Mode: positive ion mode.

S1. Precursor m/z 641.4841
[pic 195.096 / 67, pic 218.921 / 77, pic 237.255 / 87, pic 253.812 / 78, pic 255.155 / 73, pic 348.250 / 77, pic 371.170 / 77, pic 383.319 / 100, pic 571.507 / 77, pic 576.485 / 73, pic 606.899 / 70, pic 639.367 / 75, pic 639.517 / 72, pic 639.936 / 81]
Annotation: Ion formula probably C40H65O6+. This scan alone may not settle the call. Observed at 11.9 min.

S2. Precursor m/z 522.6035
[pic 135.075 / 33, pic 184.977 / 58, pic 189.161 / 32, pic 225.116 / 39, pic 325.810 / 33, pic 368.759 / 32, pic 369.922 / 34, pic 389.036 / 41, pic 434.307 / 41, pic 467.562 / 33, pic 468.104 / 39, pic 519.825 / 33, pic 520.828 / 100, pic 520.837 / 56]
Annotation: Likely inorganic or metal-containing ion. Observed at 11.1 min.

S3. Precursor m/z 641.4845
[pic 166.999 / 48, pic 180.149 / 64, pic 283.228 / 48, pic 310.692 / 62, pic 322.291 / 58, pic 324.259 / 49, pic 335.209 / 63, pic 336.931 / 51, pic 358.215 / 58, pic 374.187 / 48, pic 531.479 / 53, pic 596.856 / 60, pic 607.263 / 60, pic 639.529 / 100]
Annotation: Ion formula probably C40H65O6+. This scan alone may not settle the call. Observed at 11.9 min.

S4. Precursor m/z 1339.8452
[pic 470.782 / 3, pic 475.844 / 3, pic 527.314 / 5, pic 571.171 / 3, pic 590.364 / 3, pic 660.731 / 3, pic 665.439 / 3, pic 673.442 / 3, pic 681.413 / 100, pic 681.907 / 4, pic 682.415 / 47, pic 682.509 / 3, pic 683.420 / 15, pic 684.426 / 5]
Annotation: Composition C84H116NaO12+; not identified further. Some main peaks are unassigned, so the spectrum may be mixed. Observed at 8.9 min.

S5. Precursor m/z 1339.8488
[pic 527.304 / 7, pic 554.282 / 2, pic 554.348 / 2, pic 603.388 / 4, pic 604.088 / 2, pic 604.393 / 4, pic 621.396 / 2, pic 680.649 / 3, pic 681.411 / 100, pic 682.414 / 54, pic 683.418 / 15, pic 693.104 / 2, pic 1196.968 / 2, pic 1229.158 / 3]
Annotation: Composition C84H116NaO12+; not identified further. Some main peaks are unassigned, so the spectrum may be mixed. Observed at 8.2 min.

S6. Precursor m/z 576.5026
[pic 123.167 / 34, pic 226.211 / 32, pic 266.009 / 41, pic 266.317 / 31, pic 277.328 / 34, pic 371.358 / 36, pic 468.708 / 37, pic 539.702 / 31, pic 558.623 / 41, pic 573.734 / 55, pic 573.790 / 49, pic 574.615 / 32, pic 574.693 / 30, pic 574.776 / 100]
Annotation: Likely inorganic or metal-containing ion. Observed at 12.3 min.

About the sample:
Sample origin: Cyanobacteria
Mass spectrometer: maXis
Run details: method: maXis instrument
Dataset: Cyanobacterial collection Plate31
